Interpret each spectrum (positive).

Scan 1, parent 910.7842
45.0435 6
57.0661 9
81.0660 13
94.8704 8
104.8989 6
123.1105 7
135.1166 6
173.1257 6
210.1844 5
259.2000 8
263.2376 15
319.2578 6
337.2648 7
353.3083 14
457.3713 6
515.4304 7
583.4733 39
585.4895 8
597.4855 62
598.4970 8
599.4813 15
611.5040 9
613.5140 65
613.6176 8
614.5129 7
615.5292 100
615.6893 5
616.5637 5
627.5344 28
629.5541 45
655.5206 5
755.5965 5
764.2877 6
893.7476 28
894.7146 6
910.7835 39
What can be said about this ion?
The ion is C58H104NO6+. Elutes at 608 s.

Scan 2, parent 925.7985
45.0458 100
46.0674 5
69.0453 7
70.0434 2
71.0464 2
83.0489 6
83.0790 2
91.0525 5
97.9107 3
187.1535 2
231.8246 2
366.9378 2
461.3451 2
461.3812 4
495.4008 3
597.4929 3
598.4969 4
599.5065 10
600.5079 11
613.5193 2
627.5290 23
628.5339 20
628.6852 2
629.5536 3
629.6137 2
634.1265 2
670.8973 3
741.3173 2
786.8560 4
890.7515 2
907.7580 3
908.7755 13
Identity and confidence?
The ion is C58H105N2O6+. This ion alone may not settle the call. Elutes at 614 s.

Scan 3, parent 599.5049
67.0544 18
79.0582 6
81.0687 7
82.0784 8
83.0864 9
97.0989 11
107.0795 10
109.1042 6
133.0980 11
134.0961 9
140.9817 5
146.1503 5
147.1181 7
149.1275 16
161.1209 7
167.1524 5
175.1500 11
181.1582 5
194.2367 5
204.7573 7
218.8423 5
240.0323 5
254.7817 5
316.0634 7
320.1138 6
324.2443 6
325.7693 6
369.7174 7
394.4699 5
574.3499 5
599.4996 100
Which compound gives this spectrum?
Ion formula probably C39H67O4+. Elutes at 615 s.

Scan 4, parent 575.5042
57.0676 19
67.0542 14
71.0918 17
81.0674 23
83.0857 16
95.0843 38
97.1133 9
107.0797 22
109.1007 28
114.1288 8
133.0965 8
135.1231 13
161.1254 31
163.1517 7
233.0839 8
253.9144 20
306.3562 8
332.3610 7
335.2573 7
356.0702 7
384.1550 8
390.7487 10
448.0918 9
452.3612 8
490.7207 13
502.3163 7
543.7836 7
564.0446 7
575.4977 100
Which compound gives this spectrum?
Low-mass fragments fit 133.0965 C5H13N2O2+, 109.1007 C8H13+, 83.0857 C6H11+, 67.0542 C5H7+. Elutes at 616 s.

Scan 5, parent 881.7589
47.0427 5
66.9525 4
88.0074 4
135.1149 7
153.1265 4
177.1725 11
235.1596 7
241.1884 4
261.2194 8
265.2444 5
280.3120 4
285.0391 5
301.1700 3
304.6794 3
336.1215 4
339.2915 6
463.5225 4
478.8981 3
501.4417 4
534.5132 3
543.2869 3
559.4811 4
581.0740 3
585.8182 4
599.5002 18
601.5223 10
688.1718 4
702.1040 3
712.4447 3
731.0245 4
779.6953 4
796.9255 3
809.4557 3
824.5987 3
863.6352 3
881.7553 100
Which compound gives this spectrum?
Ion formula probably C57H101O6+. Elutes at 617 s.

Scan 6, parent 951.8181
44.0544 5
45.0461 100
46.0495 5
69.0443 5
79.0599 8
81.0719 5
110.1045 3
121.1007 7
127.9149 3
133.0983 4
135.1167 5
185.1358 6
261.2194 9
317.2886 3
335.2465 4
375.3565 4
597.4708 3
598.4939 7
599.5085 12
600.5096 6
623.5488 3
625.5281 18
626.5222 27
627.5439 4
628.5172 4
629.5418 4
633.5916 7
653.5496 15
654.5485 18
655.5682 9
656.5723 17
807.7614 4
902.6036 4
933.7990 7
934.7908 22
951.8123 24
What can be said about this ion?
Ion formula probably C61H108NO6+. What was isolated is the M+1 isotope of that ion. Elutes at 620 s.

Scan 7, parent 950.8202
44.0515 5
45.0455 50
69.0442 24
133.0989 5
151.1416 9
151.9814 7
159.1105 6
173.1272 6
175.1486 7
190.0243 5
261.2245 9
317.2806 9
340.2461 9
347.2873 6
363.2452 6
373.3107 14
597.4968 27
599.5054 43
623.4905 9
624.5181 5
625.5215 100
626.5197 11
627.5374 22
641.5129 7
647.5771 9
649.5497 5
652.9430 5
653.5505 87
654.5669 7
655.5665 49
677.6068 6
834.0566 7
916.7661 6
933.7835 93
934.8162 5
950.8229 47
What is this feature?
The ion is C61H108NO6+. Elutes at 620 s.

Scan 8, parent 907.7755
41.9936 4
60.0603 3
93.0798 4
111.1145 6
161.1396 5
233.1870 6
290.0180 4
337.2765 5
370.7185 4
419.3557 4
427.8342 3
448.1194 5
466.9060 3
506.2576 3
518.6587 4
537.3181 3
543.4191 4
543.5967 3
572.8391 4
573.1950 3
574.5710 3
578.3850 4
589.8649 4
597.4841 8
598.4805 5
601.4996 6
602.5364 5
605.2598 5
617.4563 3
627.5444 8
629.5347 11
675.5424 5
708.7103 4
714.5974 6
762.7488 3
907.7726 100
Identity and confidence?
Ion formula probably C59H103O6+. This scan alone may not settle the call. Elutes at 620 s.

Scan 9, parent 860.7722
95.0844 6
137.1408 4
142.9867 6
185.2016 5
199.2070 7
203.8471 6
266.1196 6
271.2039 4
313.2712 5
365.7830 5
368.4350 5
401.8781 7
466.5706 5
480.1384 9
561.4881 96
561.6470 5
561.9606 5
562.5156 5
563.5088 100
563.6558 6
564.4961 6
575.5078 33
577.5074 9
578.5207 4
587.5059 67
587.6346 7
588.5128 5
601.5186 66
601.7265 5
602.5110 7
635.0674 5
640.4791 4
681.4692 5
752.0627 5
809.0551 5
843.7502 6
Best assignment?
Ion formula probably C54H102NO6+. This scan alone may not settle the call. Elutes at 624 s.

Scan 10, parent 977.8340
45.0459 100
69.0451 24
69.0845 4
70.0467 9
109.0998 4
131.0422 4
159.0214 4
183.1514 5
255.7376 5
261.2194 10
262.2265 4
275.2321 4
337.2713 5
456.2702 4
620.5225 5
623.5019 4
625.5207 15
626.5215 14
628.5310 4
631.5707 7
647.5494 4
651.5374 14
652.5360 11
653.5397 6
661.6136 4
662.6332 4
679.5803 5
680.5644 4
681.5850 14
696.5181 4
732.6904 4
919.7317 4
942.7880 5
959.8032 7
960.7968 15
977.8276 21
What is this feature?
The ion is C63H110NO6+. What was isolated is the M+1 isotope of that ion. Elutes at 626 s.

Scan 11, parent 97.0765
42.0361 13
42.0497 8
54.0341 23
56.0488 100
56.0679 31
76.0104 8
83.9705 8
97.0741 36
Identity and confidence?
Ion formula probably C5H9N2+. This spectrum alone may not be enough to confirm it. Elutes at 631 s.
Fragment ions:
54.0341 = C3H4N+ loss of C2H5N
56.0488 = C3H6N+ loss of C2H3N

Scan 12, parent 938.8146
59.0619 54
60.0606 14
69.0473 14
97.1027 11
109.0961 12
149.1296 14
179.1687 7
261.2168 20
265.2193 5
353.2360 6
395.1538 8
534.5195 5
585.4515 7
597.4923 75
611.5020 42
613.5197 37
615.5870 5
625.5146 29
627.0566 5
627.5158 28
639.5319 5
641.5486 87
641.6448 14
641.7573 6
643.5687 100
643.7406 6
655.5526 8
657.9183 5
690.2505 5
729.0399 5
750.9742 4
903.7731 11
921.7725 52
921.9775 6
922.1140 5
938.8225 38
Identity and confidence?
Ion formula probably C60H108NO6+. Elutes at 631 s.

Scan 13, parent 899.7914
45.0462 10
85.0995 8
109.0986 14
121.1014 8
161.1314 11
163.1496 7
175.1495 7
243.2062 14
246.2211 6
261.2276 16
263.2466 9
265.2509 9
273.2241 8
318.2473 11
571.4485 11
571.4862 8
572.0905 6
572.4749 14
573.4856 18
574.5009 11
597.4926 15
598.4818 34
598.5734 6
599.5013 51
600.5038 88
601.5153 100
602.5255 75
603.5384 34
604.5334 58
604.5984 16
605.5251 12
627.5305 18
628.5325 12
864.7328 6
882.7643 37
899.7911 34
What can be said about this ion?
The ion is C57H104NO6+. What was isolated is the M+1 isotope of that ion. Elutes at 632 s.

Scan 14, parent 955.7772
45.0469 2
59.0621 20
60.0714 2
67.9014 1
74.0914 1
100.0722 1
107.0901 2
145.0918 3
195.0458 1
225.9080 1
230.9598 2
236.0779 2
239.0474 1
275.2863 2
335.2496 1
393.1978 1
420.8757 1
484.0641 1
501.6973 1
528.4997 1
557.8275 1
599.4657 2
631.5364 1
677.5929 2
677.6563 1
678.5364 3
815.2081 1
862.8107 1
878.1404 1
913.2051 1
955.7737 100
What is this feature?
The ion is C61H104NaO6+. This ion alone may not settle the call. Elutes at 632 s.

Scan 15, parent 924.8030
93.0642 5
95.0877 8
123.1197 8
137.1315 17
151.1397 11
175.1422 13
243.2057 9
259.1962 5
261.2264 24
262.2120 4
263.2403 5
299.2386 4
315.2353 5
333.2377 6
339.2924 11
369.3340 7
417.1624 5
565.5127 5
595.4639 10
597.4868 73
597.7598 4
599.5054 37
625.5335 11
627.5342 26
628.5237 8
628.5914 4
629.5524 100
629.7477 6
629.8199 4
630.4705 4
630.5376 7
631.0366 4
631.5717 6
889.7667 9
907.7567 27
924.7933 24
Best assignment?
The ion is C59H106NO6+. Elutes at 635 s.

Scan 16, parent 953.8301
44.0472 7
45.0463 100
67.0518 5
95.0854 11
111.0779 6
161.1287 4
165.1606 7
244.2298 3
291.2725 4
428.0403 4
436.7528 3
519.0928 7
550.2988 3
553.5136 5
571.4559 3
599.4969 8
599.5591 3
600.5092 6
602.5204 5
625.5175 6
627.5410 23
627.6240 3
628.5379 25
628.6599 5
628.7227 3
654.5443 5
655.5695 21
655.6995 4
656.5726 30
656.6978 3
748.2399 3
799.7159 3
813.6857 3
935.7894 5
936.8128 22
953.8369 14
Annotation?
Ion formula probably C60H109N2O6+. This ion alone may not settle the call. Elutes at 639 s.

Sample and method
Organism: Arabidopsis thaliana
This injection: genotype: transgenic line 133 (introduced gene); method: Q-TOF positive MS/MS
Title: Metabolomics Workbench ST000320 - GNPS - Single treatment gene impact on Arabidopsis metabolites
Accession: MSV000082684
